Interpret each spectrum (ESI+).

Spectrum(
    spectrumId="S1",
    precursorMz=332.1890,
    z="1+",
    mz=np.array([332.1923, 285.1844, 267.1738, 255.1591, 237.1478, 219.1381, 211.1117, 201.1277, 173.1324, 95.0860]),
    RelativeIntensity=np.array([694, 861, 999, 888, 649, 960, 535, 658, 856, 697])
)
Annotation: By mass alone: 173.1324 C13H17+, 95.0860 C7H11+. RT 229 s.

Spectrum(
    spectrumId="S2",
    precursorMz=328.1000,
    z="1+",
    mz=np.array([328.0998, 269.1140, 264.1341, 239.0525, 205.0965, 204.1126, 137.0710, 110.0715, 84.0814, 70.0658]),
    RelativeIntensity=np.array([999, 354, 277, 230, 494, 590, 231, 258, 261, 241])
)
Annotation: By mass alone: 137.0710 C7H9N2O+, 110.0715 C5H8N3+, 84.0814 C5H10N+. RT 28 s.

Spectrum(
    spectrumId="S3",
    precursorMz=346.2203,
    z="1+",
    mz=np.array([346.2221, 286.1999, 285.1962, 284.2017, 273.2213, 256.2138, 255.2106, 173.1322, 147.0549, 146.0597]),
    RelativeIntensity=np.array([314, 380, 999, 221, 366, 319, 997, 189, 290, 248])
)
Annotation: By mass alone: 173.1322 C13H17+, 146.0597 C9H8NO+. RT 307 s.

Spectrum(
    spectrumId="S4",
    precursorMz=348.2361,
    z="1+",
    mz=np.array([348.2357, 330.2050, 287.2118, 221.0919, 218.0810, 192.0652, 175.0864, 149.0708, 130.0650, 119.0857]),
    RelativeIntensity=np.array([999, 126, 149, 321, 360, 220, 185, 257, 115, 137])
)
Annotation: Best ion formula, uncertain: C20H31N2O3+. The selected precursor is its M+1 isotope peak. RT 300 s.

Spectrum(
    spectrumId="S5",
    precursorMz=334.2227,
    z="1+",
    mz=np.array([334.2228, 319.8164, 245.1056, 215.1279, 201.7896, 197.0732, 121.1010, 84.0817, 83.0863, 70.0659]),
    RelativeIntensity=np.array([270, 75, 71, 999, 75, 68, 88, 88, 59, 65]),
    assignment=["precursor", "", "", "C11H19O4+", "", "", "C9H13+", "C5H10N+", "C6H11+", "C4H8N+"]
)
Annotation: Best ion formula, uncertain: C16H32NO6+. This ion alone may not settle the call. RT 162 s.

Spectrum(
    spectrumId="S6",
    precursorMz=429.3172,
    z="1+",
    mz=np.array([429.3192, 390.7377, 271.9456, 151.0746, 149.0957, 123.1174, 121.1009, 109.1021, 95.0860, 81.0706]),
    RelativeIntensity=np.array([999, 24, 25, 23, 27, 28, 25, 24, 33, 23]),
    assignment=["precursor", "", "", "C9H11O2+", "C10H13O+", "C9H15+", "C9H13+", "C8H13+", "C7H11+", "C6H9+"]
)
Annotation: Best ion formula, uncertain: C22H46NaO6+. This ion alone may not settle the call. RT 393 s.

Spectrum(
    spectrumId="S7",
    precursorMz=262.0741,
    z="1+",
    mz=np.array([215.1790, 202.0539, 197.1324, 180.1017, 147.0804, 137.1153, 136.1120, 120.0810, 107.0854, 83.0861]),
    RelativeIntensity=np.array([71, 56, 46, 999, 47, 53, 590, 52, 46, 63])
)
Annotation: Ranked ion formulas (unconfirmed): C10H16NO5S+ 0.71. If right, neutral C10H15NO5S, [M+H]+. Assuming C10H16NO5S+: peaks explained: 202.0539 C8H12NO3S+, 180.1017 C10H14NO2+, 136.1120 C9H14N+, 120.0810 C8H10N+, 107.0854 C8H11+, 83.0861 C6H11+. RT 194 s.

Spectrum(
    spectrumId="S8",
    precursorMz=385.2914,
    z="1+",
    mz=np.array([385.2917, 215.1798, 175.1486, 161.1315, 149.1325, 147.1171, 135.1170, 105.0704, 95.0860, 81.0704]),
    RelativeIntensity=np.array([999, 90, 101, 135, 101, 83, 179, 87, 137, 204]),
    assignment=["precursor", "", "C13H19+", "", "C11H17+", "C11H15+", "C10H15+", "C8H9+", "C7H11+", "C6H9+"]
)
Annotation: [M+Na]+ of C20H42O5; probably 3,6,9,12-Tetraoxatetracosan-1-ol, CCCCCCCCCCCCOCCOCCOCCOCCO or a near isomer. Class: Organooxygen compounds. This ion alone may not settle the call. RT 390 s.

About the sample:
Organism: Rattus norvegicus
Mass spectrometer: Q Exactive
Treatment: control diet
Extract: methanol-water methanol-water (1:1)
Strain: Sprague Dawley
Time: time point 2
Material: feces
Latitude and longitude as deposited: 42.06 N, 87.67 W
Method: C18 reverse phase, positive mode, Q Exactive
Study: ONR Primary - Stool and Plasma
MassIVE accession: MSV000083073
